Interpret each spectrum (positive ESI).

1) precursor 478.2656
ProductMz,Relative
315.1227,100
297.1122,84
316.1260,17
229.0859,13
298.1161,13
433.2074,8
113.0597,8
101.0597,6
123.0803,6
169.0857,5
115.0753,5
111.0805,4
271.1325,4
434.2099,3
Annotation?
Small ions: 123.0803 C8H11O+, 113.0597 C6H9O2+, 101.0597 C5H9O2+. Formula: undetermined. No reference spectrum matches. Eluted at 286 s.

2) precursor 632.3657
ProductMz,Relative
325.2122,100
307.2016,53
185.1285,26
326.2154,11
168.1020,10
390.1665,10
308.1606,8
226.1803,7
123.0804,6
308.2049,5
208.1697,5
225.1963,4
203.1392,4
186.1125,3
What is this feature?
Small ions: 168.1020 C9H14NO2+, 123.0804 C8H11O+. Formula: undetermined. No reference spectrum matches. Eluted at 297 s.

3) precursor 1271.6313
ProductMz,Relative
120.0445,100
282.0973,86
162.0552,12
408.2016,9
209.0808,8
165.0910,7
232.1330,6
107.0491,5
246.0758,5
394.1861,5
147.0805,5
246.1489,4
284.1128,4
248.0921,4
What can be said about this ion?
Small ions: 165.0910 C10H13O2+, 107.0491 C7H7O+. Formula: undetermined. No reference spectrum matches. Eluted at 306 s.

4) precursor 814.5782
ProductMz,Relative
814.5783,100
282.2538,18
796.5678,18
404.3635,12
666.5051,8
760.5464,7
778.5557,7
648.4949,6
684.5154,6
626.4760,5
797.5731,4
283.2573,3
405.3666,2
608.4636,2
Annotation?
Mass differences fit H2O to 796.5678, 3 H2O to 760.5464. Formula: undetermined. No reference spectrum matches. Eluted at 317 s.

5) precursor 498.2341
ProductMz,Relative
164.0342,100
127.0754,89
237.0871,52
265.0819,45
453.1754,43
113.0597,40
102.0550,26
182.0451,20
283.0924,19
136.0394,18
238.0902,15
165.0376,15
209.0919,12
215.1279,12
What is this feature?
Mass differences fit C2H7N to 453.1754. Small ions: 127.0754 C7H11O2+, 113.0597 C6H9O2+, 102.0550 C4H8NO2+. Formula: undetermined. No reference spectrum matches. Eluted at 322 s.

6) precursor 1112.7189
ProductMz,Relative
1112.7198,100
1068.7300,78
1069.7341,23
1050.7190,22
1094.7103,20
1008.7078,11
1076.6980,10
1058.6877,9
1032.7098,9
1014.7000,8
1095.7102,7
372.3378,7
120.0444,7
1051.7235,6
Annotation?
Mass differences fit H2O to 1094.7103, 2 H2O to 1076.6980, CO2 to 1068.7300, 3 H2O to 1058.6877. Formula: undetermined. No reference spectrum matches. Eluted at 349 s.

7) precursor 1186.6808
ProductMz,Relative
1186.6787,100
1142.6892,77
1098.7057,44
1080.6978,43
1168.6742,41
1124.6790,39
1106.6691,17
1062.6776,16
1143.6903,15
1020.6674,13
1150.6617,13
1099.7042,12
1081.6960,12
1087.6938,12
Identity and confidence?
Mass differences fit 2 H2O to 1150.6617, CO2 to 1142.6892. Formula: undetermined. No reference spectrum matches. Eluted at 361 s.

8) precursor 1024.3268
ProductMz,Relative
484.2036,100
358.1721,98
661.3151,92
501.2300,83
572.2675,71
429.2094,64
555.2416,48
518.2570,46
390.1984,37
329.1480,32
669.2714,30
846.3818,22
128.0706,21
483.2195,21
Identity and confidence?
Small ions: 128.0706 C6H10NO2+. Formula: undetermined. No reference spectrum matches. Eluted at 362 s.

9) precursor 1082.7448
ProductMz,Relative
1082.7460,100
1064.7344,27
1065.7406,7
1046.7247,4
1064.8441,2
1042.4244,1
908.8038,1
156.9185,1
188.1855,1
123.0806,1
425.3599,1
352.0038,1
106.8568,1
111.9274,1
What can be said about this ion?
Mass differences fit H2O to 1064.7344, 2 H2O to 1046.7247. Formula: undetermined. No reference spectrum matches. Eluted at 367 s.

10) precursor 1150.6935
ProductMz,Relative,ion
1106.7072,100,C57H101N3NaO16+ (loss of CO2)
1088.6970,42,C57H99N3NaO15+ (loss of CH2O3)
1032.6698,41,C54H95N3NaO14+ (loss of C4H6O4)
1107.7109,24,
1070.6859,13,C57H97N3NaO14+ (loss of CH4O4)
928.6241,13,
1089.7009,12,
984.6495,11,
1002.6577,11,
1033.6753,10,
1014.6578,9,
1028.6725,7,
1105.7263,6,
988.6382,5,C55H90NO14+ (loss of C3H11N2NaO4)
Best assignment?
Ion formula probably C58H101N3NaO18+. Another ion of the same compound would help confirm this. Eluted at 379 s.

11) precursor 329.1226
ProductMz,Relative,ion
163.0754,100,C10H11O2+ (loss of C5H10O6)
135.0804,63,C9H11O+ (loss of C6H10O7)
121.0648,42,C8H9O+
111.0441,42,C6H7O2+
181.0860,31,C10H13O3+ (loss of C5H8O5)
189.0910,28,C12H13O2+ (loss of C3H8O6)
117.0698,27,C9H9+
207.1018,26,C12H15O3+ (loss of C3H6O5)
161.0961,25,C11H13O+ (loss of C4H8O7)
119.0855,24,C9H11+
145.0647,21,C10H9O+ (loss of C5H12O7)
147.0804,20,C10H11O+ (loss of C5H10O7)
139.0753,19,C8H11O2+ (loss of C7H10O6)
143.0855,18,C11H11+ (loss of C4H10O8)
What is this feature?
Likely formula C15H20O8 ([M+H]+, ion C15H21O8+). Eluted at 405 s.

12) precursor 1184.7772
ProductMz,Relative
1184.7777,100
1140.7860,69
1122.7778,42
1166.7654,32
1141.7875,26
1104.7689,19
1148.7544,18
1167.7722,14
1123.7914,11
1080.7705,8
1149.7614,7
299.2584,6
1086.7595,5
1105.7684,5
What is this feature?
Mass differences fit H2O to 1166.7654, 2 H2O to 1148.7544, CO2 to 1140.7860. Formula: undetermined. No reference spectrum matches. Eluted at 415 s.

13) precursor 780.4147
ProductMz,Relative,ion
780.4155,100,precursor
414.1273,59,
389.2776,15,C21H38N2NaO3+
181.0947,6,C7H14N2NaO2+
415.1307,4,
228.0273,3,
720.3932,2,C37H55N5NaO8+ (loss of C2H4O2)
390.2811,2,
123.0805,1,
101.0599,1,
467.3961,1,
337.0795,1,
111.0805,1,
355.3203,1,
Identity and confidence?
Tentatively Nocardimicin B, CCCCCCCCCCCC(OC(=O)C(CCCCN(O)C(C)=O)NC(=O)c1coc(-c2ccccc2O)n1)C(C)C(=O)NC1CCCCN(O)C1=O or a related isomer (C39H59N5O10, [M+Na]+). Likely class: Carboxylic acids and derivatives. Eluted at 472 s.
Candidates for C39H59N5O10 [M+Na]+, with the chance of each: Nocardimicin B, CCCCCCCCCCCC(OC(=O)C(CCCCN(O)C(C)=O)NC(=O)c1coc(-c2ccccc2O)n1)C(C)C(=O)NC1CCCCN(O)C1=O (0.55); other (0.45)

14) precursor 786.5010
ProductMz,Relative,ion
185.1173,100,C10H17O3+
167.1067,65,C10H15O2+
433.0568,39,
369.2273,29,C20H33O6+
199.1328,26,C11H19O3+
143.0703,22,C7H11O3+
387.0512,20,
181.1224,19,C11H17O2+
434.0595,18,
203.1277,14,C10H19O4+
121.1012,13,C9H13+
111.0804,9,C7H11O+
388.0541,8,
186.1207,7,
Which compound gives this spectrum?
Tentatively CCC(O)CC1CCC(C(C)C(=O)OC(C)CC2CCC(C(C)C(=O)OC(C)CC3CCC(C(C)C(=O)OC(C)CC4CCC(C(C)C(=O)O)O4)O3)O2)O1 (C41H68O13, [M+NH4]+). Likely class: Carboxylic acids and derivatives. Eluted at 473 s.
Candidates for C41H68O13 [M+NH4]+, with the chance of each: CCC(O)CC1CCC(C(C)C(=O)OC(C)CC2CCC(C(C)C(=O)OC(C)CC3CCC(C(C)C(=O)OC(C)CC4CCC(C(C)C(=O)O)O4)O3)O2)O1 (0.56); CCC(CC1CCC(C(C)C(=O)OC(C)CC2CCC(C(C)C(=O)O)O2)O1)OC(=O)C(C)C1CCC(CC(C)OC(=O)C(C)C2CCC(CC(C)O)O2)O1 (in silico) (0.04); other (0.40)

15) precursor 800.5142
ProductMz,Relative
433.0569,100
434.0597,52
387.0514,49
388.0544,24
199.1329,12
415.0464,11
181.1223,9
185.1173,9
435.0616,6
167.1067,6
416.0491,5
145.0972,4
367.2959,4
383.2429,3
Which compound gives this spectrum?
Ion formula C42H74NO13+; adduct and structure open. Eluted at 484 s.

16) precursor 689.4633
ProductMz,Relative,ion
125.0960,100,C8H13O+
149.0961,69,C10H13O+
549.5236,58,
109.1012,48,C8H13+
325.2737,47,C20H37O3+
311.2581,42,C19H35O3+
107.0855,39,C8H11+
123.0805,32,C8H11O+
639.4256,28,C39H59O7+ (loss of CH6O2)
265.1797,24,C16H25O3+
247.1694,23,C16H23O2+
161.1326,19,C12H17+
151.1117,18,C10H15O+
127.1117,17,C8H15O+
What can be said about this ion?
Ion formula probably C40H65O9+. Eluted at 489 s.
Candidates, with the chance of each: Nigericin, COC1CC(CC2CCC(C)C(C(C)C(=O)O)O2)OC2(OC(C)(C3CCC(C)(C4OC(C5OC(O)(CO)C(C)CC5C)CC4C)O3)CC2C)C1C as [M+H-2H2O]+ (0.20); COC1CC(CC2CCC(C)C(C(C)C(=O)O)O2)OC2(OC(C)(C3CCC(C)(C4OC(C5OC(C=O)C(C)CC5C)CC4C)O3)CC2C)C1C as [M+H-H2O]+ (0.07); Abierixin, COC1CC(CC(O)CCC(C)C=C(C)C(=O)O)OC2(OC(C)(C3CCC(C)(C4OC(C5OC(O)(CO)C(C)CC5C)CC4C)O3)CC2C)C1C as [M+H-2H2O]+ (0.06); other (0.67)

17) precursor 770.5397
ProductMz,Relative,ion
657.4362,100,C39H61O8+ (loss of C3H15NO3)
461.3264,54,C28H45O5+
639.4255,51,C39H59O7+ (loss of C3H17NO4)
265.1799,32,C16H25O3+
125.0961,28,C8H13O+
675.4468,26,C39H63O9+ (loss of C3H13NO2)
658.4395,25,
449.2899,24,C26H41O6+
443.3158,21,
331.2268,21,C21H31O3+
621.4154,19,
497.3260,14,
207.1380,13,C13H19O2+
149.0962,13,C10H13O+
Identity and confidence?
Likely formula C42H72O11 ([M+NH4]+, ion C42H76NO11+). Eluted at 538 s.

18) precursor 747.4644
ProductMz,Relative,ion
747.4651,100,precursor
729.4551,7,C40H66NaO10+ (loss of H2O)
730.4584,2,
Best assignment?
[M+Na]+ of C40H68O11, probably Nigericin, COC1CC(CC2CCC(C)C(C(C)C(=O)O)O2)OC2(OC(C)(C3CCC(C)(C4OC(C5OC(O)(CO)C(C)CC5C)CC4C)O3)CC2C)C1C. Eluted at 544 s.
Candidates for C40H68O11 [M+Na]+, with the chance of each: Nigericin, COC1CC(CC2CCC(C)C(C(C)C(=O)O)O2)OC2(OC(C)(C3CCC(C)(C4OC(C5OC(O)(CO)C(C)CC5C)CC4C)O3)CC2C)C1C (0.73); CC1CC(C)C(O)(CO)OC1C1CC(C)C(C2(C)CCC(C3(C)CC(C)C4(OC(CC5CCC(C)C(C(C)C(=O)O)O5)CC(CO)C4C)O3)O2)O1 (0.03); other (0.24)

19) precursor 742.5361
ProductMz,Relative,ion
164.0084,100,C2H8NNaO4P+
601.5165,61,C37H70NaO4+ (loss of C2H8NO4P)
120.9662,46,
579.5349,44,C37H71O4+ (loss of C2H7NNaO4P)
699.4947,17,C37H73NaO8P+ (loss of C2H5N)
602.5199,12,
226.9513,11,
580.5380,10,
600.5060,8,
742.5372,6,precursor
123.0415,4,C5H8NaO2+
578.5209,4,
700.4977,4,
240.9672,4,
Identity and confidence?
Ion formula probably C39H78NNaO8P+. Likely class: Glycerophospholipids. Eluted at 646 s.

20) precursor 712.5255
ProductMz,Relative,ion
669.4829,100,C36H71NaO7P+ (loss of C2H5N)
549.5242,69,C36H69O3+ (loss of C2H7NNaO4P)
164.0083,58,C2H8NNaO4P+
571.5059,34,C36H68NaO3+ (loss of C2H8NO4P)
670.4860,26,
120.9661,22,
712.5261,14,precursor
550.5266,11,
226.9515,9,
572.5097,7,
145.9975,7,C2H6NNaO3P+
123.0416,6,C5H8NaO2+
158.9641,5,
320.8636,5,
Best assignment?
Tentatively the lipid PE O-33:1 (C38H76NO7P, [M+Na]+). Eluted at 646 s.

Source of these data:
Mass spectrometer: Q Exactive
This injection: method: C18 reversed phase, positive mode DDA, Q Exactive; run type: pooled QC
Study: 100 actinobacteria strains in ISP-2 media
